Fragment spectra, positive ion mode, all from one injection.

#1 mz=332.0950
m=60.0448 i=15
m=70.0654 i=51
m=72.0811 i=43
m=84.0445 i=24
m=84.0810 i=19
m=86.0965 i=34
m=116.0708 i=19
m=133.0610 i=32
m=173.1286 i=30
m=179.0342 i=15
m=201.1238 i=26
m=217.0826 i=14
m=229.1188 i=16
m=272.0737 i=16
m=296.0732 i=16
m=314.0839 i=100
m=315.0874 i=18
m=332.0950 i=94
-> Ion formula probably C11H19NNaO9+. (p = 0.66). tR 25 s.
Candidates for C11H19NO9 [M+Na]+, with the chance of each: 11% N-acetylneuraminate, CC(=O)NC1C(O)CC(O)(C(=O)O)OC1C(O)C(O)CO; 3% Aceneuramic acid, CC(=O)NC(C(O)CC(=O)C(=O)O)C(O)C(O)C(O)CO; 86% not listed
Peaks: 332.0950 = precursor; 314.0839 = C11H17NNaO8+ loss of H2O; 272.0737 = C9H15NNaO7+ loss of C2H4O2; 179.0342 = C9H7O4+; 116.0708 = C5H10NO2+; 86.0965 = C5H12N+; 84.0810 = C5H10N+; 84.0445 = C4H6NO+; 72.0811 = C4H10N+; 70.0654 = C4H8N+; 60.0448 = C2H6NO+

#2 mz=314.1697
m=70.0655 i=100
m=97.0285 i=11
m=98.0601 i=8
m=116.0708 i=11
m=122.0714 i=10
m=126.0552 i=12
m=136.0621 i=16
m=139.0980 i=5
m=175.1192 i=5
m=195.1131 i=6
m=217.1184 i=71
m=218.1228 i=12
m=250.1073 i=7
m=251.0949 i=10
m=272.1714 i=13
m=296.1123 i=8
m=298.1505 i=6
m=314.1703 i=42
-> [M+H]+ of C14H23N3O5; a weak lead is Pro-Pro-Thr, CC(O)C(NC(=O)C1CCCN1C(=O)C1CCCN1)C(=O)O or something close to it. Likely class: Polypeptides. (p = 0.61). tR 27 s.
Candidates for C14H23N3O5 [M+H]+, with the chance of each: 61% Pro-Pro-Thr, CC(O)C(NC(=O)C1CCCN1C(=O)C1CCCN1)C(=O)O; 39% not listed
Peaks: 314.1703 = precursor; 250.1073 = C13H16NO4+ loss of CH8N2O; 217.1184 = C9H17N2O4+ loss of C5H7NO; 195.1131 = C10H15N2O2+; 136.0621 = C7H8N2O+•; 126.0552 = C6H8NO2+; 122.0714 = C6H8N3+; 116.0708 = C5H10NO2+; 98.0601 = C5H8NO+; 97.0285 = C5H5O2+; 70.0655 = C4H8N+

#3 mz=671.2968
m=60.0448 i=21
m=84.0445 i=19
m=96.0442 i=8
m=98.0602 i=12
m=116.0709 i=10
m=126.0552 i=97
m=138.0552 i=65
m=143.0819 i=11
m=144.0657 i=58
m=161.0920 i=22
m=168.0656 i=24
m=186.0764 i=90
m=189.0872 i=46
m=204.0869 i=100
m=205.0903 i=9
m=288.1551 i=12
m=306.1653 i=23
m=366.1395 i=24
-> Ion formula probably C26H47N4O16+. (p = 0.60). tR 30 s.
Peaks: 366.1395 = C14H24NO10+; 306.1653 = C12H24N3O6+; 288.1551 = C12H22N3O5+; 204.0869 = C8H14NO5+; 189.0872 = C7H13N2O4+; 186.0764 = C8H12NO4+; 168.0656 = C8H10NO3+; 161.0920 = C6H13N2O3+; 144.0657 = C6H10NO3+; 143.0819 = C6H11N2O2+; 138.0552 = C7H8NO2+; 126.0552 = C6H8NO2+; 116.0709 = C5H10NO2+; 98.0602 = C5H8NO+; 96.0442 = C5H6NO+; 84.0445 = C4H6NO+; 60.0448 = C2H6NO+

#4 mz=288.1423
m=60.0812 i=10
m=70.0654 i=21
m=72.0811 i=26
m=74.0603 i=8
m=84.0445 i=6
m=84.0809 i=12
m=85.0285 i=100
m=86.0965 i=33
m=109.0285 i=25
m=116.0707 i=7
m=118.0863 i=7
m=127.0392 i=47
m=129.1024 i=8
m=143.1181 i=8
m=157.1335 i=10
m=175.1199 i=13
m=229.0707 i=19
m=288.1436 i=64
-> Composition C13H22NO6+; not identified further. Likely class: Fatty Acyls. (p = 1.00). tR 31 s.
Peaks: 288.1436 = precursor; 229.0707 = C10H13O6+ loss of C3H9N; 127.0392 = C6H7O3+; 118.0863 = C5H12NO2+; 116.0707 = C5H10NO2+; 109.0285 = C6H5O2+; 86.0965 = C5H12N+; 85.0285 = C4H5O2+; 84.0809 = C5H10N+; 84.0445 = C4H6NO+; 74.0603 = C3H8NO+; 72.0811 = C4H10N+; 70.0654 = C4H8N+; 60.0812 = C3H10N+

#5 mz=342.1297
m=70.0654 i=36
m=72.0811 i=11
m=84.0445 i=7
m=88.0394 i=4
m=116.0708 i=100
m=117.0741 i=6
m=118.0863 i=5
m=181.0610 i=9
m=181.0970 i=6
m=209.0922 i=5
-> C14H20N3O7+; most likely C14H19N3O7 as [M+H]+. No structure assigned. (p = 0.88). tR 34 s.
Candidates, with the chance of each: 21% O=C(O)CC(NC(=O)C1CCC(=O)N1)C(=O)N1CCCC1C(=O)O as [M+H]+ (in silico); 3% Glu-Asp-Pro, NC(CCC(=O)O)C(=O)NC(CC(=O)O)C(=O)N1CCCC1C(=O)O as [M+H-H2O]+; 76% not listed
Peaks: 209.0922 = C10H13N2O3+; 181.0970 = C9H13N2O2+; 181.0610 = C8H9N2O3+; 118.0863 = C5H12NO2+; 116.0708 = C5H10NO2+; 88.0394 = C3H6NO2+; 84.0445 = C4H6NO+; 72.0811 = C4H10N+; 70.0654 = C4H8N+

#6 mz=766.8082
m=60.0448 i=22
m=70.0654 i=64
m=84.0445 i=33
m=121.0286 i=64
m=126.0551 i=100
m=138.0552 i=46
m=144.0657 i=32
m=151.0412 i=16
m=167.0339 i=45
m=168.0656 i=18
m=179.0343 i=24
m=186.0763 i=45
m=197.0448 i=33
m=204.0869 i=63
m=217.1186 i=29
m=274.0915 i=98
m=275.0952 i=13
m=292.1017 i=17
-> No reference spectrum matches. No confident formula. Fragments with one fitting formula: 144.0657 C6H10NO3+, 84.0445 C4H6NO+, 70.0654 C4H8N+, 60.0448 C2H6NO+. tR 35 s.

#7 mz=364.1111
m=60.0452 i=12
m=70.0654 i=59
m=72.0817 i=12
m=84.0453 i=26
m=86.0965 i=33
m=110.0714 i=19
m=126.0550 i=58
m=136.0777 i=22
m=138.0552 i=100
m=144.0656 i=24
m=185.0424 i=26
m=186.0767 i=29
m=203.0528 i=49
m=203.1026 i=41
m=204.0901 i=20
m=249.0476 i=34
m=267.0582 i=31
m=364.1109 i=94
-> Ion formula probably C14H19N3NaO7+. (p = 0.66). tR 39 s.
Peaks: 364.1109 = precursor; 267.0582 = C9H12N2NaO6+ loss of C5H7NO; 249.0476 = C9H10N2NaO5+; 204.0901 = C11H12N2O2+•; 203.1026 = C8H15N2O4+; 203.0528 = C6H12NaO6+; 186.0767 = C8H12NO4+; 185.0424 = C6H10NaO5+; 144.0656 = C6H10NO3+; 138.0552 = C7H8NO2+; 126.0550 = C6H8NO2+; 110.0714 = C5H8N3+; 86.0965 = C5H12N+; 84.0453 = C4H6NO+; 72.0817 = C4H10N+; 70.0654 = C4H8N+; 60.0452 = C2H6NO+

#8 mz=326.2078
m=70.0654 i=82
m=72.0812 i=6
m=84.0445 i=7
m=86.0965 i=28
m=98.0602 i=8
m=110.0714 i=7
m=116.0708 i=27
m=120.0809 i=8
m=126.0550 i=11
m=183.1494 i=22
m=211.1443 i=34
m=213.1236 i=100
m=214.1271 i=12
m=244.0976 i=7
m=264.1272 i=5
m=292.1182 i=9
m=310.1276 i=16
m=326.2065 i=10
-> [M+H]+ of C16H27N3O4; a weak lead is Ile-Pro-Pro, CCC(C)C(N)C(=O)N1CCCC1C(=O)N1CCCC1C(=O)O or something close to it. Likely class: Polypeptides. (p = 0.54). tR 43 s.
Candidates for C16H27N3O4 [M+H]+, with the chance of each: 54% Ile-Pro-Pro, CCC(C)C(N)C(=O)N1CCCC1C(=O)N1CCCC1C(=O)O; 13% Leu-Pro-Pro, CC(C)CC(N)C(=O)N1CCCC1C(=O)N1CCCC1C(=O)O; 33% not listed
Peaks: 326.2065 = precursor; 213.1236 = C10H17N2O3+; 211.1443 = C11H19N2O2+; 183.1494 = C10H19N2O+; 126.0550 = C6H8NO2+; 120.0809 = C8H10N+; 116.0708 = C5H10NO2+; 110.0714 = C5H8N3+; 98.0602 = C5H8NO+; 86.0965 = C5H12N+; 84.0445 = C4H6NO+; 72.0812 = C4H10N+; 70.0654 = C4H8N+

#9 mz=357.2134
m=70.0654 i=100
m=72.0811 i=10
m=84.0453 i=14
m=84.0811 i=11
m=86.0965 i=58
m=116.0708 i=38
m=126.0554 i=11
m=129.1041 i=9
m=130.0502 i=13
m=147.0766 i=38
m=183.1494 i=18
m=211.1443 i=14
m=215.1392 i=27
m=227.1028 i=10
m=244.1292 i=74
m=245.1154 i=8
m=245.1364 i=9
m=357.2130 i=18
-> [M+H]+ of C16H28N4O5; a weak lead is Ile-Pro-Gln, CCC(C)C(N)C(=O)N1CCCC1C(=O)NC(CCC(N)=O)C(=O)O or something close to it. (p = 0.52). tR 44 s.
Candidates for C16H28N4O5 [M+H]+, with the chance of each: 15% Leu-Pro-Gln, CC(C)CC(N)C(=O)N1CCCC1C(=O)NC(CCC(N)=O)C(=O)O; 12% Ile-Pro-Gln, CCC(C)C(N)C(=O)N1CCCC1C(=O)NC(CCC(N)=O)C(=O)O; 73% not listed
Peaks: 357.2130 = precursor; 244.1292 = C10H18N3O4+; 227.1028 = C10H15N2O4+; 215.1392 = C10H19N2O3+; 211.1443 = C11H19N2O2+; 183.1494 = C10H19N2O+; 147.0766 = C5H11N2O3+; 130.0502 = C5H8NO3+; 126.0554 = C6H8NO2+; 116.0708 = C5H10NO2+; 86.0965 = C5H12N+; 84.0811 = C5H10N+; 84.0453 = C4H6NO+; 72.0811 = C4H10N+; 70.0654 = C4H8N+

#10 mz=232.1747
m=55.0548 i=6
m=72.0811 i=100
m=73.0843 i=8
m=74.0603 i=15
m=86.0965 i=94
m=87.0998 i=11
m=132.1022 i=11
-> C11H23N2O3+; most likely C11H22N2O3 as [M+H]+. No structure assigned. Likely class: Carboxylic acids and derivatives. The selected precursor is its M+1 isotope peak. (p = 0.91). tR 53 s.

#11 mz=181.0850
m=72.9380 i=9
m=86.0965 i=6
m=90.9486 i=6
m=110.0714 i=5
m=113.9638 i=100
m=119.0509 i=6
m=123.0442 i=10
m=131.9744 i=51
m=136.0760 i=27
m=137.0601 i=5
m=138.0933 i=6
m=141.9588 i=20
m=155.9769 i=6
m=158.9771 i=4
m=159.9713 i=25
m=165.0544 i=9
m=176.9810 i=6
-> Likely inorganic or metal-containing ion. (p = 0.80). tR 55 s.

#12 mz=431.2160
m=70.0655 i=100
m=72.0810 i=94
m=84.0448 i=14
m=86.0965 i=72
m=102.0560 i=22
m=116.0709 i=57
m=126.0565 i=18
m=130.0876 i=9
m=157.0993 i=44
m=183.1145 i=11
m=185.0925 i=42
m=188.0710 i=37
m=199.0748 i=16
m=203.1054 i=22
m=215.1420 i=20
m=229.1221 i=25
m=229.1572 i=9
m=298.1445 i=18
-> Ion formula probably C18H31N4O8+. A better scan would help confirm this. (p = 0.60). tR 65 s.
Peaks: 298.1445 = C16H18N4O2+•; 229.1221 = C15H17O2+; 199.0748 = C13H11O2+; 188.0710 = C11H10NO2+; 185.0925 = C8H13N2O3+; 116.0709 = C5H10NO2+; 102.0560 = C4H8NO2+; 86.0965 = C5H12N+; 84.0448 = C4H6NO+; 72.0810 = C4H10N+; 70.0655 = C4H8N+

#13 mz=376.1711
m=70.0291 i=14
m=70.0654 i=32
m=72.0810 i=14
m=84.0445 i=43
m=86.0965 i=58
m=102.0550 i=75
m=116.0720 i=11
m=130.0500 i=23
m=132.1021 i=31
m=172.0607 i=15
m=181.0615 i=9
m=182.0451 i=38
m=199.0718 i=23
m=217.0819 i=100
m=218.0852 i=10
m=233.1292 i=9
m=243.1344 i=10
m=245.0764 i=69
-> [M+H]+ of C15H25N3O8; a weak lead is Asp-Glu-Leu, CC(C)CC(NC(=O)C(CCC(=O)O)NC(=O)C(N)CC(=O)O)C(=O)O or something close to it. (p = 0.51). tR 70 s.
Candidates for C15H25N3O8 [M+H]+, with the chance of each: 9% Asp-Glu-Ile, CCC(C)C(NC(=O)C(CCC(=O)O)NC(=O)C(N)CC(=O)O)C(=O)O; 8% Asp-Glu-Leu, CC(C)CC(NC(=O)C(CCC(=O)O)NC(=O)C(N)CC(=O)O)C(=O)O; 83% not listed
Peaks: 245.0764 = C9H13N2O6+; 243.1344 = C11H19N2O4+; 233.1292 = C13H17N2O2+; 217.0819 = C8H13N2O5+; 199.0718 = C8H11N2O4+; 182.0451 = C8H8NO4+; 181.0615 = C8H9N2O3+; 172.0607 = C7H10NO4+; 132.1021 = C6H14NO2+; 130.0500 = C5H8NO3+; 102.0550 = C4H8NO2+; 86.0965 = C5H12N+; 84.0445 = C4H6NO+; 72.0810 = C4H10N+; 70.0654 = C4H8N+; 70.0291 = C3H4NO+

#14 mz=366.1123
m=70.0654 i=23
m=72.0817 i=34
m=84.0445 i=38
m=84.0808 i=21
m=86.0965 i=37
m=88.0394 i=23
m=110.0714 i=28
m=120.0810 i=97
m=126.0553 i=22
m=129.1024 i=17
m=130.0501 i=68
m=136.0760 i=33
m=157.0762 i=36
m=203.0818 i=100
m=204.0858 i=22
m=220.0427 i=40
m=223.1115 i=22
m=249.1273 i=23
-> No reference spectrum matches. Candidate ion formulas, none certain: C16H20N3O5S+ 0.64. If right, neutral C16H19N3O5S, [M+H]+. If C16H20N3O5S+: peaks explained: 220.0427 C11H10NO2S+, 203.0818 C11H11N2O2+, 157.0762 C10H9N2+, 136.0760 C8H10NO+, 130.0501 C5H8NO3+, 129.1024 C6H13N2O+, 126.0553 C6H8NO2+, 120.0810 C8H10N+, 110.0714 C5H8N3+, 88.0394 C3H6NO2+, 86.0965 C5H12N+, 84.0808 C5H10N+, 84.0445 C4H6NO+, 72.0817 C4H10N+, 70.0654 C4H8N+. tR 90 s.

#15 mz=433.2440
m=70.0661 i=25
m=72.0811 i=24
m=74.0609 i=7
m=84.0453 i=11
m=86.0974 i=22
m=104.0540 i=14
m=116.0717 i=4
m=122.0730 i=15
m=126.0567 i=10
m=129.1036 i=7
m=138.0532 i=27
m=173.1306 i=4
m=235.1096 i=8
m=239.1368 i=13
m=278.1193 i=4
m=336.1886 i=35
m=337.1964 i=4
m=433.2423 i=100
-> C20H34N4NaO5+; most likely C20H34N4O5 as [M+Na]+. No structure assigned. Likely class: Polypeptides. (p = 0.89). tR 95 s.
Candidates for C20H34N4O5 [M+Na]+, with the chance of each: 34% CC(C)C(N)C(=O)NC(C(=O)N1CCCC1C(=O)N1CCCC1C(=O)O)C(C)C; 66% not listed
Peaks: 433.2423 = precursor; 336.1886 = C15H27N3NaO4+ loss of C5H7NO; 138.0532 = C5H9NNaO2+; 122.0730 = C8H10O+•; 116.0717 = C5H10NO2+; 86.0974 = C5H12N+; 84.0453 = C4H6NO+; 74.0609 = C3H8NO+; 72.0811 = C4H10N+; 70.0661 = C4H8N+

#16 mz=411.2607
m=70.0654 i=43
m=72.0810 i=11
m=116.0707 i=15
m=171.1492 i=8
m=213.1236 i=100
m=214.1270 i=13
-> [M+H]+ of C20H34N4O5; probably CC(C)C(N)C(=O)NC(C(=O)N1CCCC1C(=O)N1CCCC1C(=O)O)C(C)C or a near isomer. Likely class: Polypeptides. (p = 0.76). tR 96 s.
Candidates for C20H34N4O5 [M+H]+, with the chance of each: 76% CC(C)C(N)C(=O)NC(C(=O)N1CCCC1C(=O)N1CCCC1C(=O)O)C(C)C; 24% not listed
Peaks: 213.1236 = C10H17N2O3+; 171.1492 = C9H19N2O+; 116.0707 = C5H10NO2+; 72.0810 = C4H10N+; 70.0654 = C4H8N+

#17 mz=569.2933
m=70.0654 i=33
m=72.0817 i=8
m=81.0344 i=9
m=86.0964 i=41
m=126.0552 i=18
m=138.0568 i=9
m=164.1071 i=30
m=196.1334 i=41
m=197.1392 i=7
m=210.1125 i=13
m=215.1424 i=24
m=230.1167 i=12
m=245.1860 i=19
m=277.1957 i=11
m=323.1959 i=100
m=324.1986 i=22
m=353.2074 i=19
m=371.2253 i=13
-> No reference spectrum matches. No confident formula. Precursor loses C12H20O10 to 245.1860. Fragments with one fitting formula: 86.0964 C5H12N+, 81.0344 C5H5O+, 72.0817 C4H10N+, 70.0654 C4H8N+. tR 107 s.

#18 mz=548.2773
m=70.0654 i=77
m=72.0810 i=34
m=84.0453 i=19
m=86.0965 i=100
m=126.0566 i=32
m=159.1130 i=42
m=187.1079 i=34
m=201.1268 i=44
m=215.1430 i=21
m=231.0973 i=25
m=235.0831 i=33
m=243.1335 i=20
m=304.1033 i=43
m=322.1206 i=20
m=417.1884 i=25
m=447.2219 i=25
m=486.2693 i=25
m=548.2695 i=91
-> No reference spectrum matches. No confident formula. Fragments with one fitting formula: 86.0965 C5H12N+, 84.0453 C4H6NO+, 72.0810 C4H10N+, 70.0654 C4H8N+. tR 117 s.

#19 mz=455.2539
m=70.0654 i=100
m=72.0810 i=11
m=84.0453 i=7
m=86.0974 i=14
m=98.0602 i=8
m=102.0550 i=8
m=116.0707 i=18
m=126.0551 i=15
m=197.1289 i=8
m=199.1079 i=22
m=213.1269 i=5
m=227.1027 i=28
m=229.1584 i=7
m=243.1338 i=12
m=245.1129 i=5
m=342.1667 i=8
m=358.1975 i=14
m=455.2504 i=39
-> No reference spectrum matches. No confident formula. Fragments with one fitting formula: 116.0707 C5H10NO2+, 102.0550 C4H8NO2+, 86.0974 C5H12N+, 84.0453 C4H6NO+, 72.0810 C4H10N+, 70.0654 C4H8N+. tR 121 s.

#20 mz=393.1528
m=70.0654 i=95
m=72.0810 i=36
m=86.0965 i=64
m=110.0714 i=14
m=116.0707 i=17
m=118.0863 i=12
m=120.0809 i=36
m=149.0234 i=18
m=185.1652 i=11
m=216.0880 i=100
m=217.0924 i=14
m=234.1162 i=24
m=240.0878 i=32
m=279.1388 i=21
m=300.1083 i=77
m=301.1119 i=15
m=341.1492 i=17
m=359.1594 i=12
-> [M+H]+ of C16H20N6O6; best candidate, uncertain: COC(=O)NC(C(=O)OC)C(O)Cc1c(C)nc2n(C)c3nc[nH]c3c(=O)n12. (p = 0.51). tR 122 s.
Candidates for C16H20N6O6 [M+H]+, with the chance of each: 51% COC(=O)NC(C(=O)OC)C(O)Cc1c(C)nc2n(C)c3nc[nH]c3c(=O)n12; 49% not listed
Peaks: 300.1083 = C14H14N5O3+ loss of C2H7NO3; 149.0234 = C8H5O3+; 120.0809 = C8H10N+; 118.0863 = C5H12NO2+; 116.0707 = C5H10NO2+; 110.0714 = C5H8N3+; 86.0965 = C5H12N+; 72.0810 = C4H10N+; 70.0654 = C4H8N+

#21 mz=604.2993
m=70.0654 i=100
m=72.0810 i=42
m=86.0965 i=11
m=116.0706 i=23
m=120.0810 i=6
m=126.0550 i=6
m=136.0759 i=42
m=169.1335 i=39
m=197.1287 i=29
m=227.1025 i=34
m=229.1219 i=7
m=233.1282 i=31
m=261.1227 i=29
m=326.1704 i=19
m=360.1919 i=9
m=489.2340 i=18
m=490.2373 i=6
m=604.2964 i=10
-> [M+H]+ of C29H41N5O9; probably beta-casochemotide-1, CC(C)C(NC(=O)C1CCCN1C(=O)C(N)Cc1ccc(O)cc1)C(=O)NC(CCC(=O)O)C(=O)N1CCCC1C(=O)O or a near isomer. Likely class: Polypeptides. (p = 0.76). tR 126 s.
Candidates for C29H41N5O9 [M+H]+, with the chance of each: 76% beta-casochemotide-1, CC(C)C(NC(=O)C1CCCN1C(=O)C(N)Cc1ccc(O)cc1)C(=O)NC(CCC(=O)O)C(=O)N1CCCC1C(=O)O; 24% not listed
Peaks: 604.2964 = precursor; 489.2340 = C24H33N4O7+; 360.1919 = C19H26N3O4+; 326.1704 = C15H24N3O5+; 261.1227 = C14H17N2O3+; 233.1282 = C13H17N2O2+; 229.1219 = C15H17O2+; 227.1025 = C10H15N2O4+; 197.1287 = C10H17N2O2+; 169.1335 = C9H17N2O+; 136.0759 = C8H10NO+; 126.0550 = C6H8NO2+; 120.0810 = C8H10N+; 116.0706 = C5H10NO2+; 86.0965 = C5H12N+; 72.0810 = C4H10N+; 70.0654 = C4H8N+

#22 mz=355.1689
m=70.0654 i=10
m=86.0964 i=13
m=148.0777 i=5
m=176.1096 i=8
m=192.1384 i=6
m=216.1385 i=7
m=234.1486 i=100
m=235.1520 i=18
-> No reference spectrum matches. Candidate ion formulas, none certain: C17H27N2O4S+ 0.28. Fragments with one fitting formula: 86.0964 C5H12N+, 70.0654 C4H8N+. tR 135 s.

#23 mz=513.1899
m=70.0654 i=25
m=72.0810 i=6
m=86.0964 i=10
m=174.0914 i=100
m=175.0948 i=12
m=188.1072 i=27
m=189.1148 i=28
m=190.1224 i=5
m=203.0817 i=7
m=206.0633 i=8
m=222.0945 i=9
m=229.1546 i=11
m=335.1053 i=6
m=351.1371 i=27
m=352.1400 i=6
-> Ion formula probably C26H30ClN4O5+. (p = 0.59). tR 136 s.
Peaks: 351.1371 = C20H20ClN4+; 229.1546 = C11H21N2O3+; 203.0817 = C11H11N2O2+; 190.1224 = C12H16NO+; 188.1072 = C12H14NO+; 174.0914 = C11H12NO+; 86.0964 = C5H12N+; 72.0810 = C4H10N+; 70.0654 = C4H8N+

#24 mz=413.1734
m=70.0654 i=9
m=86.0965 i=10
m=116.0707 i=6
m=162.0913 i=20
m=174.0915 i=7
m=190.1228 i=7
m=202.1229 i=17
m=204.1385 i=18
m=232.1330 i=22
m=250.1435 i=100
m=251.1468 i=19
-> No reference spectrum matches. Candidate ion formulas, none certain: C19H29N2O6S+ 0.18. Fragments with one fitting formula: 116.0707 C5H10NO2+, 86.0965 C5H12N+, 70.0654 C4H8N+. tR 137 s.

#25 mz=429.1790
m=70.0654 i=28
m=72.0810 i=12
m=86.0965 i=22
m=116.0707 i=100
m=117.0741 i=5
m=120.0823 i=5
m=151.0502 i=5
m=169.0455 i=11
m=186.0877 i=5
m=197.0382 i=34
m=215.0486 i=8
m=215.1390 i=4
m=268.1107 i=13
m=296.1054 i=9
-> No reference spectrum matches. No confident formula. Fragments with one fitting formula: 116.0707 C5H10NO2+, 86.0965 C5H12N+, 72.0810 C4H10N+, 70.0654 C4H8N+. tR 138 s.

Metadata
Sample origin: Mus musculus
Mass spectrometer: Q-Exactive
Study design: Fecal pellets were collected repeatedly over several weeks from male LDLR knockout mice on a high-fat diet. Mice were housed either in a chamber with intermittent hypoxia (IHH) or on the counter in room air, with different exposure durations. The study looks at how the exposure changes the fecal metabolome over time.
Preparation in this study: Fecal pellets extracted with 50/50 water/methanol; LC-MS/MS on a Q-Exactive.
Run details: medium: high-fat diet; time: collection 6; genotype: LDLR knockout; treatment: intermittent hypoxia (IHH); material: feces; latitude and longitude as deposited: 32.84 N, 117.26 W; dose: 8 weeks; extract: 50/50 water/methanol; setting: In chamber; cage: 1
Title: Mouse Fecal Metabolites
